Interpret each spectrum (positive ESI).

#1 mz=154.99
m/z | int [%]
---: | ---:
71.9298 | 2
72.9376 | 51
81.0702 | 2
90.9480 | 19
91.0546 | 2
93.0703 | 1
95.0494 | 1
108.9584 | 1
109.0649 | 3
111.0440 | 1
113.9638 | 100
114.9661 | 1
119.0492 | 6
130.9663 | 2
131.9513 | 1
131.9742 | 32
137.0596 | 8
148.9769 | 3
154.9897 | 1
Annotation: Likely inorganic or metal-containing ion. Confidence 0.80. Elutes at 3.5 min.

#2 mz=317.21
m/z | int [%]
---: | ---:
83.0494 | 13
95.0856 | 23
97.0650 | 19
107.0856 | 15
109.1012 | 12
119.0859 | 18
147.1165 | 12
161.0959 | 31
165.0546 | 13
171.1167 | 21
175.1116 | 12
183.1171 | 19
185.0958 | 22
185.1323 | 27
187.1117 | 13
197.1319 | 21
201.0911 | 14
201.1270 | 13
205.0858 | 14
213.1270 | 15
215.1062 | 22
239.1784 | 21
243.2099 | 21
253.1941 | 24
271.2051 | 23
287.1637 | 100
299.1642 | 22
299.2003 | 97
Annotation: By mass alone: 171.1167 C13H15+, 147.1165 C11H15+, 119.0859 C9H11+, 109.1012 C8H13+, 107.0856 C8H11+, 97.0650 C6H9O+, 95.0856 C7H11+, 83.0494 C5H7O+. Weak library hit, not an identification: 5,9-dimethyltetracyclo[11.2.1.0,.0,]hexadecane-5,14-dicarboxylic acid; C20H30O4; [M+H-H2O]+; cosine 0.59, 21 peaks. Elutes at 3.3 min.

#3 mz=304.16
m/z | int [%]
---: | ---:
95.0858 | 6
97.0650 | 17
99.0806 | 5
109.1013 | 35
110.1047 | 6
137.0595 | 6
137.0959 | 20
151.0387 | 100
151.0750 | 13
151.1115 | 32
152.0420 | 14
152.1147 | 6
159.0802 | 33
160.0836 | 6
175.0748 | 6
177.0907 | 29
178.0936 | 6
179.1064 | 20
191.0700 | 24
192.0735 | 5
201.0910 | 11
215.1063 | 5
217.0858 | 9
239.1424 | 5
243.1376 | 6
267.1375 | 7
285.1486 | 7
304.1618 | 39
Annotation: By mass alone: 99.0806 C6H11O+, 97.0650 C6H9O+, 95.0858 C7H11+. Elutes at 3.4 min.

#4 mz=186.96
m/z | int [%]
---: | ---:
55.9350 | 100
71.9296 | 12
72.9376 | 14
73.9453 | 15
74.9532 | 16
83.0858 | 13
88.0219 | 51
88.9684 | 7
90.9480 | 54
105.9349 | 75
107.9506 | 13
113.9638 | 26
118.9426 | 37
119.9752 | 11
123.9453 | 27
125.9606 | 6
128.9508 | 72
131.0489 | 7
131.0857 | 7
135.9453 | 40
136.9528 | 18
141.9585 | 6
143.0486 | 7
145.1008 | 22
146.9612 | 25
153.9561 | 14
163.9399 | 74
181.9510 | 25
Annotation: Likely inorganic or metal-containing ion. Confidence 0.80. Elutes at 3.2 min.

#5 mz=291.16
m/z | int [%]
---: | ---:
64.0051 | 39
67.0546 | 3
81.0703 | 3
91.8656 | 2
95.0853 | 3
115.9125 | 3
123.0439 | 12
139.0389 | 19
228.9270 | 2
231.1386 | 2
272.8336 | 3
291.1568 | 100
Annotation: By mass alone: 139.0389 C7H7O3+, 123.0439 C7H7O2+, 95.0853 C7H11+, 81.0703 C6H9+, 67.0546 C5H7+. Elutes at 3.4 min.

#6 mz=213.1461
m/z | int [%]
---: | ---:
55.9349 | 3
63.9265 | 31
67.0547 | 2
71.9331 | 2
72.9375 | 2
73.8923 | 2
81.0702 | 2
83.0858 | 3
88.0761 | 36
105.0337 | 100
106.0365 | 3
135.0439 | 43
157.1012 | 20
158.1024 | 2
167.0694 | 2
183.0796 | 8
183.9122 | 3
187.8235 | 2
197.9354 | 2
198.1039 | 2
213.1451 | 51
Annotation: Unknown. Elutes at 3.4 min.

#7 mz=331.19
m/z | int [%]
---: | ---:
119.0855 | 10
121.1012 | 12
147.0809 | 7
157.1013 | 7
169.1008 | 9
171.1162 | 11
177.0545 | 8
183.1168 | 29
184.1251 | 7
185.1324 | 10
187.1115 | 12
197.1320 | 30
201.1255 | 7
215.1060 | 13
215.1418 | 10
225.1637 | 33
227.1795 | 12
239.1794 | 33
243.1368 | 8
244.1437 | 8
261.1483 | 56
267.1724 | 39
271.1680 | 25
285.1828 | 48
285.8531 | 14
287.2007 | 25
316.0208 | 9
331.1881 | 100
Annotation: By mass alone: 169.1008 C13H13+, 157.1013 C12H13+, 121.1012 C9H13+, 119.0855 C9H11+. Elutes at 3.3 min.

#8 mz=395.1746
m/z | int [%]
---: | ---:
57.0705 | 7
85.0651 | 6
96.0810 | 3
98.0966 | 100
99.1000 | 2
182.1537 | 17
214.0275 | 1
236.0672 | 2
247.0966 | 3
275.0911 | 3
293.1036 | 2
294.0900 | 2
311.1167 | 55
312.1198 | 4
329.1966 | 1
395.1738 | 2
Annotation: By mass alone: 98.0966 C6H12N+, 85.0651 C5H9O+, 57.0705 C4H9+. Elutes at 3.2 min.

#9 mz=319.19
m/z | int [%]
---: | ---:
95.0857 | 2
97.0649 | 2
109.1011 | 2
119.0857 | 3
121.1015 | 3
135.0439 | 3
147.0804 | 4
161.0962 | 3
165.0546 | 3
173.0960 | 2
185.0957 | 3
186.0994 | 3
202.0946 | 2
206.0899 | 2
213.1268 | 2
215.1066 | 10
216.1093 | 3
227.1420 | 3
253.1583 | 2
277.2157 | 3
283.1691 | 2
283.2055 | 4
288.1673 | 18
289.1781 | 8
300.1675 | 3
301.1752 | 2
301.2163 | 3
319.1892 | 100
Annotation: By mass alone: 121.1015 C9H13+, 119.0857 C9H11+, 109.1011 C8H13+, 97.0649 C6H9O+, 95.0857 C7H11+. Elutes at 3.2 min.

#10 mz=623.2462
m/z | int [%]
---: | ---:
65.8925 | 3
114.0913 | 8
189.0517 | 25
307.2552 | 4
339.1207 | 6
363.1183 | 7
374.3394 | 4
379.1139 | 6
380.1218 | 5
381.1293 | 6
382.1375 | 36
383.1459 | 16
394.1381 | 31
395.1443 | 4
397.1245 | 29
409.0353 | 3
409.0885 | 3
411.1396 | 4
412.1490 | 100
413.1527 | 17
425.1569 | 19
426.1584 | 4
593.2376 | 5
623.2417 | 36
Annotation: By mass alone: 114.0913 C6H12NO+. Elutes at 3.3 min.

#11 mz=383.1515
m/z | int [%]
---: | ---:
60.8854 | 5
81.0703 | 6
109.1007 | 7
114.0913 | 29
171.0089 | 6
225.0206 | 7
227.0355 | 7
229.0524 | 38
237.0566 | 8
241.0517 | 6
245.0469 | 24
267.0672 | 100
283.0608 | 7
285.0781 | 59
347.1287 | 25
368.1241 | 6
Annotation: By mass alone: 114.0913 C6H12NO+, 81.0703 C6H9+. Elutes at 3.3 min.

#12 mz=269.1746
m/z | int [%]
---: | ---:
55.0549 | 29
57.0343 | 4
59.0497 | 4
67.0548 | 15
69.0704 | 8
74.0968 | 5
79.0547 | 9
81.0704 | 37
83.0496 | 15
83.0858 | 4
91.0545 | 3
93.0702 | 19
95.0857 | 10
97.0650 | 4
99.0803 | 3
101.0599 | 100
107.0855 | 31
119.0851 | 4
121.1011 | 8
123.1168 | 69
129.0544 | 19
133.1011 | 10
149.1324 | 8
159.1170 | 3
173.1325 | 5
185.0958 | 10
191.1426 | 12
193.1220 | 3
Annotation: By mass alone: 149.1324 C11H17+, 133.1011 C10H13+, 129.0544 C6H9O3+, 123.1168 C9H15+, 121.1011 C9H13+, 107.0855 C8H11+, 101.0599 C5H9O2+, 95.0857 C7H11+, 93.0702 C7H9+, 83.0496 C5H7O+, 81.0704 C6H9+, 79.0547 C6H7+, 74.0968 C4H12N+, 69.0704 C5H9+, 67.0548 C5H7+. Elutes at 3.4 min.

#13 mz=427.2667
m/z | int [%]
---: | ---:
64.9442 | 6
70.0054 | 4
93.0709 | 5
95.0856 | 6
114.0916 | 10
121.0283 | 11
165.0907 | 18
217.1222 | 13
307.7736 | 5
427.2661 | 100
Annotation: By mass alone: 114.0916 C6H12NO+, 95.0856 C7H11+. Elutes at 3.4 min.

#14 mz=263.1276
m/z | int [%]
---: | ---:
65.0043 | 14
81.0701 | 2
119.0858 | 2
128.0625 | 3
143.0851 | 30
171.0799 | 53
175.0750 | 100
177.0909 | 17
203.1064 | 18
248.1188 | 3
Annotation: By mass alone: 143.0851 C11H11+. Elutes at 3.3 min.

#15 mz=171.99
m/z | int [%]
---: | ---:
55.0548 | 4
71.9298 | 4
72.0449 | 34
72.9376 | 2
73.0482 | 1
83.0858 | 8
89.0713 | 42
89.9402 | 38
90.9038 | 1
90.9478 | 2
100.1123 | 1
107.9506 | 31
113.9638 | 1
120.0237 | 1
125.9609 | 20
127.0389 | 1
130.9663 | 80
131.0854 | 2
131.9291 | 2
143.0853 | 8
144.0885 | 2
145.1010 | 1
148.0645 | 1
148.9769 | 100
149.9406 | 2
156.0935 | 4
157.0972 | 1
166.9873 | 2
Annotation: Likely inorganic or metal-containing ion. Confidence 0.80. Elutes at 3.2 min.

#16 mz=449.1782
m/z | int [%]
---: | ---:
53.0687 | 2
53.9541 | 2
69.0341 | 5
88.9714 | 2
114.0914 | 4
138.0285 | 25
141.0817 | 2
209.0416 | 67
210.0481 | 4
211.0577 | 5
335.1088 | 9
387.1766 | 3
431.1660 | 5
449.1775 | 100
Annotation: By mass alone: 114.0914 C6H12NO+, 69.0341 C4H5O+. Elutes at 3.4 min.

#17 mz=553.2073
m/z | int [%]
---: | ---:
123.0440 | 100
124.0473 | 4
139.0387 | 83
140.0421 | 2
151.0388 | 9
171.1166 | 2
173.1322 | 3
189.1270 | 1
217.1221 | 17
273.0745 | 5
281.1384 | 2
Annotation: By mass alone: 139.0387 C7H7O3+, 123.0440 C7H7O2+. Elutes at 3.3 min.

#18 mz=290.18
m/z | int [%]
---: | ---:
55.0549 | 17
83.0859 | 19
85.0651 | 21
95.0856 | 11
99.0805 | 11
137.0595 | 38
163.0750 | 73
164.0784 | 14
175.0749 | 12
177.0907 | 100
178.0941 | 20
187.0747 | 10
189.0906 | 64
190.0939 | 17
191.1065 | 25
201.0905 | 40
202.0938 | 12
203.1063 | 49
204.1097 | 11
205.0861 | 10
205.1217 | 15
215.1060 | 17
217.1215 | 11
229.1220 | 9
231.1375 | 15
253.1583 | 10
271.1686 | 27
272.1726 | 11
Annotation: By mass alone: 99.0805 C6H11O+, 95.0856 C7H11+, 85.0651 C5H9O+, 83.0859 C6H11+, 55.0549 C4H7+. Elutes at 3.5 min.

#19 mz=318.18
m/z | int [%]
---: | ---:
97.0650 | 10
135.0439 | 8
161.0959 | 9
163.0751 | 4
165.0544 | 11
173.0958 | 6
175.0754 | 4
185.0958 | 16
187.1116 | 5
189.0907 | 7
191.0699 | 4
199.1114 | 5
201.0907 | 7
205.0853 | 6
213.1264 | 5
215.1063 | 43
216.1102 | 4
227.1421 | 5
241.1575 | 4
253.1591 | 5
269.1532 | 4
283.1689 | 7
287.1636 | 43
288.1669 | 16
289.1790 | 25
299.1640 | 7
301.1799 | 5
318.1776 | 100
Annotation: By mass alone: 97.0650 C6H9O+. Elutes at 3.2 min.

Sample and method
Source: Euphorbiaceae
MS platform: Q-Exactive Plus
Preparation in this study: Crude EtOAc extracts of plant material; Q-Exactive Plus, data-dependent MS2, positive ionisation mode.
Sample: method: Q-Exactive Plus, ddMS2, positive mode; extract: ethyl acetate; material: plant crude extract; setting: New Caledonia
Data set: New Caledonian Euphorbiaceae part1
Tags: euphorbiaceae, new-caledonia
